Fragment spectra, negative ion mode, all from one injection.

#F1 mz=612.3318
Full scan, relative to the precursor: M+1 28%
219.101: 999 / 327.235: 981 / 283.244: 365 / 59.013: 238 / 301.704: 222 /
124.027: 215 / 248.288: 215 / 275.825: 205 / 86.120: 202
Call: Ion formula probably C31H51NO9P-. tR 2.6 min.

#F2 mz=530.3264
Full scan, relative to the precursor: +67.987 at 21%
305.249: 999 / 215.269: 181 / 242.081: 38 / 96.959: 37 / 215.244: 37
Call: Likely formula C27H50NO7P ([M-H]-, ion C27H49NO7P-). Likely class: Glycerophospholipids. tR 2.7 min.
Annotated peaks: 305.249: C20H33O2-
Structure candidates for C27H50NO7P [M-H]-, most likely first: CCCCCCCCC=CCC=CCC=CCCCC(=O)OCC(O)COP(=O)(O)OCCN(C)C (in silico) 0.12; something else 0.88

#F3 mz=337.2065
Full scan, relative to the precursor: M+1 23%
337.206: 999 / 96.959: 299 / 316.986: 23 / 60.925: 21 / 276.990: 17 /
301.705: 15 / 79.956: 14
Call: Ion formula C16H33O5S-; adduct and structure open. tR 2.7 min.

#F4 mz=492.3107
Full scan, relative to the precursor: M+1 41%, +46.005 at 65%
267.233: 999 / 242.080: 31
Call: Likely formula C24H48NO7P ([M-H]-, ion C24H47NO7P-). Likely class: Glycerophospholipids. tR 2.7 min.
Annotated peaks: 267.233: C17H31O2-
Structure candidates for C24H48NO7P [M-H]-, most likely first: CCCCCCCC=CCCCCCCCC(=O)OCC(O)COP(=O)(O)OCCN(C)C (in silico) 0.10; CCCCCCC1CC1CCCCCCCC(=O)OCC(O)COP(=O)(O)OCCN(C)C (in silico) 0.05; something else 0.85

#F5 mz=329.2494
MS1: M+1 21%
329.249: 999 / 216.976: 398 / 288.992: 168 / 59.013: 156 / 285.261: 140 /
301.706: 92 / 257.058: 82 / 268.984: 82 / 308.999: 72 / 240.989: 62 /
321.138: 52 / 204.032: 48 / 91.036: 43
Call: Ion formula C22H33O2-; adduct and structure open. A better scan would help confirm this. tR 2.7 min.

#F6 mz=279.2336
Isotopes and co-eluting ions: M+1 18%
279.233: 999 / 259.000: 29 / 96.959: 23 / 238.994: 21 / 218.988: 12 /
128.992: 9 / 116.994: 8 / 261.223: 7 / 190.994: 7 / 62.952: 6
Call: Ion formula C18H31O2-; adduct and structure open. Possibly formed in the source. tR 2.7 min.

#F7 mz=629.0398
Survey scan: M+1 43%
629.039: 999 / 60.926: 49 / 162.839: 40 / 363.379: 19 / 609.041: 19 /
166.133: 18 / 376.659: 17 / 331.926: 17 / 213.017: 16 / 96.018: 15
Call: Reads as inorganic or metal-containing ion. A better scan would help confirm this. tR 2.8 min.

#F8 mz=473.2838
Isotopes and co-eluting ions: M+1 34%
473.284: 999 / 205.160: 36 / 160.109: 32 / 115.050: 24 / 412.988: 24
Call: Ion formula probably C28H42O4P-. A better scan would help confirm this. tR 2.8 min.

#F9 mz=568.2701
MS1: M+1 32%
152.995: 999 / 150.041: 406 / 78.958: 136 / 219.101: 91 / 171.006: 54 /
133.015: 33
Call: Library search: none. Candidate ion formulas, none certain: C27H42N3O8S- 0.17. tR 2.9 min.

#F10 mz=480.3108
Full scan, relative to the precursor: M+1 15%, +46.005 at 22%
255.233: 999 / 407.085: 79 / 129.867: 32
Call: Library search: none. Candidate ion formulas, none certain: C23H47NO7P- 0.71. The first would be C23H48NO7P as [M-H]-. tR 2.9 min.

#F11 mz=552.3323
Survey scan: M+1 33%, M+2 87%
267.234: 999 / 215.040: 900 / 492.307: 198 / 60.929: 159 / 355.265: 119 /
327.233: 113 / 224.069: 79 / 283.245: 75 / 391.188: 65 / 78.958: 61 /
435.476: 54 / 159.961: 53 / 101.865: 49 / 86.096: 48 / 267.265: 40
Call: Likely the lipid LPC 17:1 (C25H50NO7P, [M+HCOO]-). tR 3.0 min.

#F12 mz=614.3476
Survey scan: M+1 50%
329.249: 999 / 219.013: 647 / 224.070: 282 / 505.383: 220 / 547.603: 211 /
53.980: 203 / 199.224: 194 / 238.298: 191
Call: Ion formula probably C31H53NO9P-. tR 3.0 min.

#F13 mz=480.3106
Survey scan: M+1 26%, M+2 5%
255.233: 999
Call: Likely formula C23H48NO7P ([M-H]-, ion C23H47NO7P-). Likely class: Glycerophospholipids. tR 3.1 min.
Annotated peaks: 255.233: C16H31O2-
Structure candidates for C23H48NO7P [M-H]-, most likely first: CCCCCCCCCCCCCCCC(=O)OCC(O)COP(=O)(O)OCCN(C)C 0.30; something else 0.70

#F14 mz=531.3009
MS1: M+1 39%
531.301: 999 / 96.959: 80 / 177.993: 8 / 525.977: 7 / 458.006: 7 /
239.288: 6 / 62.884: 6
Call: Ion formula probably C27H47O8S-. tR 3.1 min.

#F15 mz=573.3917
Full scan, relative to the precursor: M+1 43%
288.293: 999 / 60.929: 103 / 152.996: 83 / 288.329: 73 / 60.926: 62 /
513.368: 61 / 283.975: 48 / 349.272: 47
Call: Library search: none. Candidate ion formulas, none certain: C33H53N2O6- 0.45. tR 3.1 min.

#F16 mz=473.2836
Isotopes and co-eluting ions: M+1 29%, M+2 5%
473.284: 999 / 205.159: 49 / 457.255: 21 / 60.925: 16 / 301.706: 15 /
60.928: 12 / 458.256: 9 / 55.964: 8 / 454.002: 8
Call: Ion formula probably C28H42O4P-. A better scan would help confirm this. tR 3.2 min.

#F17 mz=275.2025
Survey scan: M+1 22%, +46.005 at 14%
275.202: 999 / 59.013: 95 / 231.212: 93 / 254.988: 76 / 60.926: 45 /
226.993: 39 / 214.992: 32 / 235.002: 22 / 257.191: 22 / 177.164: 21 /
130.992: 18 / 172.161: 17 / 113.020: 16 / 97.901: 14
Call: Ion formula C18H27O2-; adduct and structure open. tR 3.2 min.

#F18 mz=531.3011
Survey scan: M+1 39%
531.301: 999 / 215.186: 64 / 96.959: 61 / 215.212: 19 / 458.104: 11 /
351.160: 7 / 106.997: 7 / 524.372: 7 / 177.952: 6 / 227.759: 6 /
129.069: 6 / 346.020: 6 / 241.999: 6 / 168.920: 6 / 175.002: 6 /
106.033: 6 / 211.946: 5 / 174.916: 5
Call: Ion formula probably C27H47O8S-. A better scan would help confirm this. tR 3.3 min.

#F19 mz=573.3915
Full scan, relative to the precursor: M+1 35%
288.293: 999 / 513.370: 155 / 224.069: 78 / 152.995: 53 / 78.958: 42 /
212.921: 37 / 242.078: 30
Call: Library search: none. Candidate ion formulas, none certain: C33H53N2O6- 0.46. tR 3.3 min.

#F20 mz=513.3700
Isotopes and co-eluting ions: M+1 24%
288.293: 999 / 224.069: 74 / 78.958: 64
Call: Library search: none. Candidate ion formulas, none certain: C23H53N4O6S- 0.36. tR 3.3 min.

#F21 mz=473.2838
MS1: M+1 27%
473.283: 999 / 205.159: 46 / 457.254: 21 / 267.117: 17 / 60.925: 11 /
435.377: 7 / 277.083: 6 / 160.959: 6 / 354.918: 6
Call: Ion formula probably C28H42O4P-. A better scan would help confirm this. tR 3.3 min.

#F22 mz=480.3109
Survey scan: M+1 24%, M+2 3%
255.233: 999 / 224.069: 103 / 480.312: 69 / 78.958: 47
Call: Likely formula C23H48NO7P ([M-H]-, ion C23H47NO7P-). Likely class: Glycerophospholipids. tR 3.4 min.
Annotated peaks: 480.312: precursor; 255.233: C16H31O2-
Structure candidates for C23H48NO7P [M-H]-, most likely first: CCCCCCCCCCCCCCCC(=O)OCC(O)COP(=O)(O)OCCN(C)C 0.30; something else 0.70

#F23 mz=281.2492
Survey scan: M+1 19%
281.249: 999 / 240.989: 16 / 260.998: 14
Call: Ion formula C18H33O2-; adduct and structure open. Possibly formed in the source. tR 3.4 min.

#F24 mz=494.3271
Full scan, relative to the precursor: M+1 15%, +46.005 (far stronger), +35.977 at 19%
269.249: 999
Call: Likely formula C24H50NO7P ([M-H]-, ion C24H49NO7P-). Likely class: Glycerophospholipids. tR 3.4 min.
Annotated peaks: 269.249: C17H33O2-

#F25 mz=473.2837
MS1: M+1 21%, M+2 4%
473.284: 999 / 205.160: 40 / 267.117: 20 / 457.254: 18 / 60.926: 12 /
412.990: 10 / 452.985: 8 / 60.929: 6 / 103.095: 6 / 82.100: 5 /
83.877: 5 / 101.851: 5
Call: Ion formula probably C28H42O4P-. A better scan would help confirm this. tR 3.5 min.
Annotated peaks: 473.284: precursor; 457.254: C27H38O4P- (loss of CH4); 267.117: C14H20O3P-; 205.160: C14H21O-

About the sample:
Source: Danio rerio
Mass spectrometer: Thermo Q Exactive HF-X Orbitrap
Preparation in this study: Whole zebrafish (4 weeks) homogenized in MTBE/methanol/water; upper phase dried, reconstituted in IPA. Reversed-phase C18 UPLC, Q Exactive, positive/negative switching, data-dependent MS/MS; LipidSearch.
Material: muscle
Time: 4 weeks
Genotype: wild type
Method: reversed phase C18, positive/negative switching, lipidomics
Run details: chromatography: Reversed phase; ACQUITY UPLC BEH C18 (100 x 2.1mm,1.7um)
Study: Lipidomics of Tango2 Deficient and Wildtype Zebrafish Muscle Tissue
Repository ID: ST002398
